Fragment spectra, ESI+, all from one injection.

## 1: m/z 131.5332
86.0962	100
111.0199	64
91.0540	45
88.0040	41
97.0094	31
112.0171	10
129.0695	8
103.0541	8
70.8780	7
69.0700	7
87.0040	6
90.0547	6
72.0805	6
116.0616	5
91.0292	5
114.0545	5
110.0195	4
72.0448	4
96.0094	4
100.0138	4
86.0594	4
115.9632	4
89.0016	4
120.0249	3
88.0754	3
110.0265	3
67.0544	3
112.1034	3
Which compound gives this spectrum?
No annotation. RT 7.4 min.

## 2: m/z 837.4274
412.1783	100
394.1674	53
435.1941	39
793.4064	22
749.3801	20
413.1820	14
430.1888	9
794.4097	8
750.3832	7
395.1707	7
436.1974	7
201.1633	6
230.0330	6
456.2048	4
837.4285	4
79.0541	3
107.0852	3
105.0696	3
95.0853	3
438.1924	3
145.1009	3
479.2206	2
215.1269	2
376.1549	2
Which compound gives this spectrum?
Best ion formula, uncertain: C40H67O18+. What was isolated is the M+2 isotope of that ion. RT 7.3 min.

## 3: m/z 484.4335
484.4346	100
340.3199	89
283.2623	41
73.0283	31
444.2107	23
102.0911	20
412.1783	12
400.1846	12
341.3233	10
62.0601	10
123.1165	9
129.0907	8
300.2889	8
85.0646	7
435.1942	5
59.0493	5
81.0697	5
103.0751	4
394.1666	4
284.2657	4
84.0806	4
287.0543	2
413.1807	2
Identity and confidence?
Best ion formula, uncertain: C29H58NO4+. Estimated probability 0.88. RT 7.3 min.
Peak formulas, by exact mass: 484.4346: C29H58NO4+ precursor; 340.3199: C21H42NO2+; 300.2889: C18H38NO2+; 283.2623: C18H35O2+; 129.0907: C7H13O2+; 123.1165: C9H15+; 103.0751: C5H11O2+; 102.0911: C5H12NO+; 85.0646: C5H9O+; 84.0806: C5H10N+; 81.0697: C6H9+; 73.0283: C3H5O2+; 62.0601: C2H8NO+; 59.0493: C3H7O+

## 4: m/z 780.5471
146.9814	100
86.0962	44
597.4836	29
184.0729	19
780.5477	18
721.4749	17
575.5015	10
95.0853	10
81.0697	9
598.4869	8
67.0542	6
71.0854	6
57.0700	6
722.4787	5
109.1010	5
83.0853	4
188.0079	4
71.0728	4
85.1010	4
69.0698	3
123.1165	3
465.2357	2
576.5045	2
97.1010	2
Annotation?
Ion C42H80NNaO8P+, likely [M+Na]+ of C42H80NO8P; structure open. Class: Glycerophospholipids. Estimated probability 0.82. RT 7.3 min.
Peak formulas, by exact mass: 780.5477: C42H80NNaO8P+ precursor; 721.4749: C39H71NaO8P+ (C3H9N lost); 146.9814: C2H5NaO4P+; 109.1010: C8H13+; 95.0853: C7H11+; 86.0962: C5H12N+; 83.0853: C6H11+; 81.0697: C6H9+; 71.0854: C5H11+; 67.0542: C5H7+; 57.0700: C4H9+

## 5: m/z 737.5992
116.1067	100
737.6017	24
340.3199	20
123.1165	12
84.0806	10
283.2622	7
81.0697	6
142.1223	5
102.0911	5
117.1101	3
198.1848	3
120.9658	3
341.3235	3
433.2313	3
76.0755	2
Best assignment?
By mass alone: 142.1223 C8H16NO+, 123.1165 C9H15+, 116.1067 C6H14NO+, 84.0806 C5H10N+, 81.0697 C6H9+. RT 7.4 min.

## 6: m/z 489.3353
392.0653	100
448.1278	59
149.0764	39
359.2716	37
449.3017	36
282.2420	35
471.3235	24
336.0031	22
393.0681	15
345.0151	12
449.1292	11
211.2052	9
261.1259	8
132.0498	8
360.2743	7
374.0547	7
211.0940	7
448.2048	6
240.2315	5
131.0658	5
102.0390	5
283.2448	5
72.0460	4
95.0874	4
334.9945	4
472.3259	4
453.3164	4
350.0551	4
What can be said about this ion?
Composition C25H49N2O5S+; not identified further. This scan alone may not settle the call. Some main peaks are unassigned, so the spectrum may be mixed. RT 7.4 min.

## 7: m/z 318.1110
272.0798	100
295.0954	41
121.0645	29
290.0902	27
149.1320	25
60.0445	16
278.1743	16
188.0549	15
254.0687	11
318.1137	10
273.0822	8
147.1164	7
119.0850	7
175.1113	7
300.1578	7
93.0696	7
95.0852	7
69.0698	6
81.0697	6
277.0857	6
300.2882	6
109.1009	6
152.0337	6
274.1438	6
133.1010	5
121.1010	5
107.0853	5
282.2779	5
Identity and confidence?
By mass alone: 149.1320 C11H17+, 147.1164 C11H15+, 133.1010 C10H13+, 121.0645 C8H9O+, 119.0850 C9H11+, 109.1009 C8H13+, 95.0852 C7H11+, 93.0696 C7H9+, 81.0697 C6H9+, 69.0698 C5H9+, 60.0445 C2H6NO+. RT 7.3 min.

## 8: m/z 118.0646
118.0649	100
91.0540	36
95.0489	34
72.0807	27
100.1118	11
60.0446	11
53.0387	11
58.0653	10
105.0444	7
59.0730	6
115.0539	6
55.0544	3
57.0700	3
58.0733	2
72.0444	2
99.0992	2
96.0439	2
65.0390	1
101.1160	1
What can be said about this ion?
Best ion formula, uncertain: C8H8N+. RT 7.4 min.

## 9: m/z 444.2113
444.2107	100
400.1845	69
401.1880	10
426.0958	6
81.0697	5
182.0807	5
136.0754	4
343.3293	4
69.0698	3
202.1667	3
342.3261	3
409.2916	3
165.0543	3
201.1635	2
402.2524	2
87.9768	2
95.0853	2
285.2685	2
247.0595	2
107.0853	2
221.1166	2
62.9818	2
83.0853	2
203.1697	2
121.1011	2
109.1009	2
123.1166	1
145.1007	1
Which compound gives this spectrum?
By mass alone: 136.0754 C8H10NO+, 81.0697 C6H9+. Tentative formulas, best first: C23H30N3O6+ 0.21. RT 7.3 min.

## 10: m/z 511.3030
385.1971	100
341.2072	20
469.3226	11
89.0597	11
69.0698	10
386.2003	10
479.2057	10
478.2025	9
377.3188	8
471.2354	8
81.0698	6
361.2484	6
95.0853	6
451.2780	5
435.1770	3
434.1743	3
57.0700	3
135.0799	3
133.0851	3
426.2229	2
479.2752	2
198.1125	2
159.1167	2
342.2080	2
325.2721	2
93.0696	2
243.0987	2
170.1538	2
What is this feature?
Ion C29H44NaO6+, likely [M+Na]+ of C29H44O6; structure open. This scan alone may not settle the call. Estimated probability 0.73. RT 7.3 min.
Possible structures for C29H44O6 [M+Na]+ (probability): CC(C)C1=CC(=O)OC1C(O)C(C)C1CCC2C3CC(=O)C4CC(O)C(O)CC4(C)C3CCC12C 0.25; not listed 0.75
Peak formulas, by exact mass: 385.1971: C21H30NaO5+; 361.2484: C24H34NaO+; 341.2072: C20H30NaO3+; 95.0853: C7H11+; 81.0698: C6H9+; 69.0698: C5H9+

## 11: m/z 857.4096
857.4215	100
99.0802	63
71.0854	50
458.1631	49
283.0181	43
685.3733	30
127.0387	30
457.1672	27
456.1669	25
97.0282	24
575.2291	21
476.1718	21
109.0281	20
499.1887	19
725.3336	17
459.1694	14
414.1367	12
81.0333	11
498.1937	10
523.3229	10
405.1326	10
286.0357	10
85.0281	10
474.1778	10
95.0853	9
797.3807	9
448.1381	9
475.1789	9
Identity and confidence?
Best ion formula, uncertain: C40H66NaO18+. This ion alone may not settle the call. Estimated probability 0.64. RT 7.4 min.
Peak formulas, by exact mass: 857.4215: C40H66NaO18+ precursor; 725.3336: C34H54NaO15+; 685.3733: C33H58NaO13+; 575.2291: C24H40NaO14+; 523.3229: C27H48NaO8+; 498.1937: C20H34O14+•; 457.1672: C19H30NaO11+; 405.1326: C24H21O6+; 127.0387: C6H7O3+; 109.0281: C6H5O2+; 99.0802: C6H11O+; 97.0282: C5H5O2+; 95.0853: C7H11+; 85.0281: C4H5O2+; 81.0333: C5H5O+; 71.0854: C5H11+

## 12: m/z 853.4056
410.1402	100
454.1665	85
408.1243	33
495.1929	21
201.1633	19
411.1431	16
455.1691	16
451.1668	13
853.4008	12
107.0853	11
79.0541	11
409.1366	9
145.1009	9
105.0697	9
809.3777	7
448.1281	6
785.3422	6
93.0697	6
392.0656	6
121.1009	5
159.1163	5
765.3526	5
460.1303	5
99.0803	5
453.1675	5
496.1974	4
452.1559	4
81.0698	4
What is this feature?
By mass alone: 159.1163 C12H15+, 145.1009 C11H13+, 107.0853 C8H11+, 105.0697 C8H9+, 93.0697 C7H9+, 79.0541 C6H7+. RT 7.3 min.

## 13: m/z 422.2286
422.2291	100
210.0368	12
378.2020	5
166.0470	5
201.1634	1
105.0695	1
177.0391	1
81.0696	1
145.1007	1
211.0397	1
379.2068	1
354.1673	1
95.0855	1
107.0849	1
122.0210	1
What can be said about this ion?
Best ion formula, uncertain: C24H33NNaO4+. RT 7.3 min.

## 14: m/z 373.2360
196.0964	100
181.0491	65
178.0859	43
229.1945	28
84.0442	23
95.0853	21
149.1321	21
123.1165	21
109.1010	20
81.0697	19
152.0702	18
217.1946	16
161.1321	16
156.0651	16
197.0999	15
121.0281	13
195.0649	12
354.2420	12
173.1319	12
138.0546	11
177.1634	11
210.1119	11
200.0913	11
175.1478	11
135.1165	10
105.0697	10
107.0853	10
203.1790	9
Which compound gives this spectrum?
Ion C23H33O4+, likely [M+H]+ of C23H32O4; structure open. This scan alone may not settle the call. Estimated probability 0.82. RT 7.4 min.
Peak formulas, by exact mass: 229.1945: C17H25+; 217.1946: C16H25+; 203.1790: C15H23+; 195.0649: C10H11O4+; 181.0491: C9H9O4+; 177.1634: C13H21+; 175.1478: C13H19+; 173.1319: C13H17+; 161.1321: C12H17+; 149.1321: C11H17+; 135.1165: C10H15+; 123.1165: C9H15+; 121.0281: C7H5O2+; 109.1010: C8H13+; 107.0853: C8H11+; 105.0697: C8H9+; 95.0853: C7H11+; 81.0697: C6H9+

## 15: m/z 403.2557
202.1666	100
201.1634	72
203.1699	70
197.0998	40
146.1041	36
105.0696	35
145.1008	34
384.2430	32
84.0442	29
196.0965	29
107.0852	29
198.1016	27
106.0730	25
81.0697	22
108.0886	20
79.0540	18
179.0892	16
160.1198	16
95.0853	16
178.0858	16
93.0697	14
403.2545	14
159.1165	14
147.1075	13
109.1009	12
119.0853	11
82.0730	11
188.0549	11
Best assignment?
By mass alone: 159.1165 C12H15+, 145.1008 C11H13+, 119.0853 C9H11+, 109.1009 C8H13+, 107.0852 C8H11+, 105.0696 C8H9+, 95.0853 C7H11+, 93.0697 C7H9+, 84.0442 C4H6NO+, 81.0697 C6H9+, 79.0540 C6H7+. RT 7.3 min.

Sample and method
Sample origin: Alternaria
Mass spectrometer: Q Exactive
Preparation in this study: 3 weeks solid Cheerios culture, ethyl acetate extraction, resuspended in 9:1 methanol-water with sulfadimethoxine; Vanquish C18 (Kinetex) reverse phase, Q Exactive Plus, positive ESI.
Sample metadata: time: 3 weeks; material: fungal culture extract; method: C18 reverse phase, positive ESI, Q Exactive; extract: ethyl acetate
Study: Chemical and Genetic Fungal Diversity
